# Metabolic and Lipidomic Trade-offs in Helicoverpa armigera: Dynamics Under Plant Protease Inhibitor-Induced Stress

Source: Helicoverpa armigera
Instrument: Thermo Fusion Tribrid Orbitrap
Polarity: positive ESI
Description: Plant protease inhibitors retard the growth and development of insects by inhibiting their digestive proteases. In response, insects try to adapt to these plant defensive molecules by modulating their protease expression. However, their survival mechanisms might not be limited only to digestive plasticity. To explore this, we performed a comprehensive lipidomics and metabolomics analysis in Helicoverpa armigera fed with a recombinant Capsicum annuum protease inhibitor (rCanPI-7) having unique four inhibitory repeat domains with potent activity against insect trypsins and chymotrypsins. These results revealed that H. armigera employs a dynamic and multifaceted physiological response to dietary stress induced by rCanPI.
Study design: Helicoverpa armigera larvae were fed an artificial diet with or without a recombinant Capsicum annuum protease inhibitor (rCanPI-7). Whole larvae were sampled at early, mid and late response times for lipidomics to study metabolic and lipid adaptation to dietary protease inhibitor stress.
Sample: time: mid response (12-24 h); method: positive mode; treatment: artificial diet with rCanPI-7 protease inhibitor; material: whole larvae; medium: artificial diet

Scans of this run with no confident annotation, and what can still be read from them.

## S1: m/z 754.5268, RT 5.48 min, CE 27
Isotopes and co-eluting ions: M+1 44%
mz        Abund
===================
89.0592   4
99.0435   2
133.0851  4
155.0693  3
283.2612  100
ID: Likely formula C38H72O13 ([M+NH4]+, ion C38H76NO13+).
Structure candidates for C38H72O13 [M+NH4]+, most likely first: CCCCCCCCCCCCCCCC(=O)OCCOCCOCCOCCOCCOCCOCCOCCOC(=O)CCCCC(=O)O, p=10%; something else, p=90%
Peak formulas, by exact mass: 283.2612 C18H35O2+

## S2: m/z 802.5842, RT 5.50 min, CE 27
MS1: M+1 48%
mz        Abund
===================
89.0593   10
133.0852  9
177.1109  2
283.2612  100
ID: [M+NH4]+ of C40H80O14; probably CCCCCCCCCCCCCCCC(=O)OCCOCCOCCOCCOCCOCCOCCOCCOCCOCCOCCOCCO or a near isomer. Likely class: Fatty Acyls.
Structure candidates for C40H80O14 [M+NH4]+, most likely first: CCCCCCCCCCCCCCCC(=O)OCCOCCOCCOCCOCCOCCOCCOCCOCCOCCOCCOCCO, p=72%; something else, p=28%
Peak formulas, by exact mass: 283.2612 C18H35O2+; 133.0852 C6H13O3+; 89.0593 C4H9O2+

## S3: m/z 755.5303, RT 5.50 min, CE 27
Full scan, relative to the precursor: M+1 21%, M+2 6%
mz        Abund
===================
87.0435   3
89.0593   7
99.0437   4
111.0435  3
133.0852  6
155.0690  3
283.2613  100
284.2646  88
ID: Likely formula C38H72O13 ([M+NH4]+, ion C38H76NO13+). What was isolated is the M+1 isotope of that ion.

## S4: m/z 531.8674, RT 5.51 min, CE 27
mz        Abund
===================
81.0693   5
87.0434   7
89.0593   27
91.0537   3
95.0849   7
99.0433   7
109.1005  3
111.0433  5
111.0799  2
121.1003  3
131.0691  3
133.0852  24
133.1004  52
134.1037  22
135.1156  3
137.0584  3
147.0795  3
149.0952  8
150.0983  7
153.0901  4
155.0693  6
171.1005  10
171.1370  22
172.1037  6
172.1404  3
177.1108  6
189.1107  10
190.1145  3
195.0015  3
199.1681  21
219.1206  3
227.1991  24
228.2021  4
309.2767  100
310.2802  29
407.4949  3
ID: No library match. Formula: undetermined. Fragments with one fitting formula: 133.1004 C10H13+, 95.0849 C7H11+, 89.0593 C4H9O2+, 87.0434 C4H7O2+. Commonly read as 89.0593 (polyethylene glycol unit), though other structures fit. The spectrum may be mixed.

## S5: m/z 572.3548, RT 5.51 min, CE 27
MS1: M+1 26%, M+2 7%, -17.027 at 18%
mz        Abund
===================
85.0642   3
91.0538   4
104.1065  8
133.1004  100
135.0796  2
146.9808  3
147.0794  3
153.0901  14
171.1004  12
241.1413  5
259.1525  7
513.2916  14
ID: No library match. Tentative formulas, best first: C28H50N3O9+ 0.10. Fragments with one fitting formula: 133.1004 C10H13+, 104.1065 C5H14NO+.

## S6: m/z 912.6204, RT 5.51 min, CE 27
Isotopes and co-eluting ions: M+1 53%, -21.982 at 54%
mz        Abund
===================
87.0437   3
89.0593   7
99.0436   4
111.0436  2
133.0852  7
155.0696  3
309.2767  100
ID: Tentative composition C44H91NNaO16+. This ion alone may not settle the call.
Peak formulas, by exact mass: 133.0852 C6H13O3+; 89.0593 C4H9O2+

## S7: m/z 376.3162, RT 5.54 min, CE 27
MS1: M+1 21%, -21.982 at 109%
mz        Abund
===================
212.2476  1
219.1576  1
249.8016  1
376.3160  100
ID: Composition C22H43NNaO2+; not identified further. This ion alone may not settle the call.

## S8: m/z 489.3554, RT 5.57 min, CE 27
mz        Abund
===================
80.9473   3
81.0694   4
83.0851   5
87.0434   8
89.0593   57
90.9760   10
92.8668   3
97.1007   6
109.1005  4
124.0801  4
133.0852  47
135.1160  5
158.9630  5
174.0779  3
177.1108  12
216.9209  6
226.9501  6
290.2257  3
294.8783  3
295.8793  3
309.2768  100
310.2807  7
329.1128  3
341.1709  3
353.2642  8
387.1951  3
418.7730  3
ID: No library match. Formula: undetermined. Fragments with one fitting formula: 135.1160 C10H15+, 97.1007 C7H13+, 89.0593 C4H9O2+, 87.0434 C4H7O2+. Commonly read as 89.0593 (polyethylene glycol unit), though other structures fit. The spectrum may be mixed.

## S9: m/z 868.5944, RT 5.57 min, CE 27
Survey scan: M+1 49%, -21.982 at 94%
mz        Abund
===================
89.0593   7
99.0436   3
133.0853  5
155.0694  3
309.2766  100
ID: Tentative composition C42H87NNaO15+. This ion alone may not settle the call.
Peak formulas, by exact mass: 133.0853 C6H13O3+; 89.0593 C4H9O2+

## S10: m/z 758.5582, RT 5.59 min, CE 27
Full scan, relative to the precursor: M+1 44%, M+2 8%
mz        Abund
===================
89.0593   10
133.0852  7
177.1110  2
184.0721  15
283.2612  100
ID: [M+NH4]+ of C38H76O13; probably CCCCCCCCCCCCCCCC(=O)OCCOCCOCCOCCOCCOCCOCCOCCOCCOCCOCCO or a near isomer.
Structure candidates for C38H76O13 [M+NH4]+, most likely first: CCCCCCCCCCCCCCCC(=O)OCCOCCOCCOCCOCCOCCOCCOCCOCCOCCOCCO, p=74%; something else, p=26%
Peak formulas, by exact mass: 283.2612 C18H35O2+; 133.0852 C6H13O3+; 89.0593 C4H9O2+

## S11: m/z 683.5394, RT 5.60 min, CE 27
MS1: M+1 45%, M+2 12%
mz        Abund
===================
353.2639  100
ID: Composition C38H76NaO8+; not identified further. This scan alone may not settle the call.

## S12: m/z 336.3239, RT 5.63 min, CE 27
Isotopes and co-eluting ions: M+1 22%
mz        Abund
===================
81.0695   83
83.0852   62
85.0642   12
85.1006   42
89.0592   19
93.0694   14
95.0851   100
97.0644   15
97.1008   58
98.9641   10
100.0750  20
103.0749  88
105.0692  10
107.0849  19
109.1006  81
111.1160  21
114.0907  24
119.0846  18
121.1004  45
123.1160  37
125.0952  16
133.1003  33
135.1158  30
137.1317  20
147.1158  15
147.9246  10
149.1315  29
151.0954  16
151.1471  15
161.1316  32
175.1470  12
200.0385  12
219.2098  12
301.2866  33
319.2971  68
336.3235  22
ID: Tentative composition C22H42NO+.
Peak formulas, by exact mass: 336.3235 C22H42NO+ (precursor); 319.2971 C22H39O+; 301.2866 C22H37+; 219.2098 C16H27+; 175.1470 C13H19+; 161.1316 C12H17+; 151.1471 C11H19+; 149.1315 C11H17+; 147.1158 C11H15+; 137.1317 C10H17+; 135.1158 C10H15+; 133.1003 C10H13+; 125.0952 C8H13O+; 123.1160 C9H15+; 121.1004 C9H13+; 119.0846 C9H11+; 114.0907 C6H12NO+; 111.1160 C8H15+; 109.1006 C8H13+; 107.0849 C8H11+; 105.0692 C8H9+; 100.0750 C5H10NO+; 97.1008 C7H13+; 97.0644 C6H9O+; 95.0851 C7H11+; 93.0694 C7H9+; 85.1006 C6H13+; 85.0642 C5H9O+; 83.0852 C6H11+; 81.0695 C6H9+

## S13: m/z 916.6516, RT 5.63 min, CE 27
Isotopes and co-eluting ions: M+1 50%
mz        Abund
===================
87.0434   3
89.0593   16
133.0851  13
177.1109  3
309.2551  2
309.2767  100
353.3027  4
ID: [M+NH4]+ of C46H90O16; probably CCCCCCCCC=CCCCCCCCC(=O)OCCOCCOCCOCCOCCOCCOCCOCCOCCOCCOCCOCCOCCOCCO or a near isomer.
Structure candidates for C46H90O16 [M+NH4]+, most likely first: CCCCCCCCC=CCCCCCCCC(=O)OCCOCCOCCOCCOCCOCCOCCOCCOCCOCCOCCOCCOCCOCCO, p=74%; something else, p=26%
Peak formulas, by exact mass: 309.2767 C20H37O2+; 133.0851 C6H13O3+; 89.0593 C4H9O2+

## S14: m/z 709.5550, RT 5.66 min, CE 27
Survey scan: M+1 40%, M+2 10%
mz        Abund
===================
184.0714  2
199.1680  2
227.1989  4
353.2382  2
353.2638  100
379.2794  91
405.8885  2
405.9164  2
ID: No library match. Tentative formulas, best first: C42H78O6P+ 0.41.

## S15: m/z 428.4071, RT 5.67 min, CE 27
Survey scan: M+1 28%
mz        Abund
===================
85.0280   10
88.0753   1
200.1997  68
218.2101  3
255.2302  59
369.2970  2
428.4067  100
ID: Tentative composition C26H54NO3+.
Peak formulas, by exact mass: 428.4067 C26H54NO3+ (precursor); 255.2302 C16H31O2+; 218.2101 C12H28NO2+; 200.1997 C12H26NO+; 85.0280 C4H5O2+

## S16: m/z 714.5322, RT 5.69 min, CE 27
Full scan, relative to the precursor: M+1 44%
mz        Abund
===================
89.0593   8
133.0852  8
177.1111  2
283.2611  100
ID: Likely formula C36H72O12 ([M+NH4]+, ion C36H76NO12+). Likely class: Fatty Acyls. This scan alone may not settle the call.
Structure candidates for C36H72O12 [M+NH4]+, most likely first: CCCCCCCCCCCCCCCC(=O)OCCOCCOCCOCCOCCOCCOCCOCCOCCOCCO, p=41%; something else, p=59%
Peak formulas, by exact mass: 283.2611 C18H35O2+; 133.0852 C6H13O3+; 89.0593 C4H9O2+
